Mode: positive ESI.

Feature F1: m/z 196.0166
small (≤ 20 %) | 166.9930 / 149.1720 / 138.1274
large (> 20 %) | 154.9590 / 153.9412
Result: Reads as inorganic or metal-containing ion. Retention time: 1120 s.

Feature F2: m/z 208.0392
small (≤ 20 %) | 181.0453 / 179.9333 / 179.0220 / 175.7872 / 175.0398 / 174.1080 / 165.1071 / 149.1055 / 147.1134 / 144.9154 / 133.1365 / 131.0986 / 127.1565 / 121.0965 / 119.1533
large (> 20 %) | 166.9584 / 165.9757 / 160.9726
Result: Reads as inorganic or metal-containing ion. A better scan would help confirm this. Retention time: 1126 s.

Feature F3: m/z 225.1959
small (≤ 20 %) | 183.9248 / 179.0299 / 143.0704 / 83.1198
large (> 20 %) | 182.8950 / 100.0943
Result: Tentative composition C13H25N2O+. A better scan would help confirm this. Some main peaks are unassigned, so the spectrum may be mixed. Retention time: 1127 s.

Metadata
Source: Thalassiosira pseudonana
MS platform: Thermo Scientific LTQ FT Ultra
This injection: extract: 90:10 water:acetonitrile; method: reverse phase LC, LTQ FT Ultra, ESI positive
Study: MetaboLights MTBLS144 - GNPS Dissolved organic matter produced by Thalassiosira pseudonana
Repository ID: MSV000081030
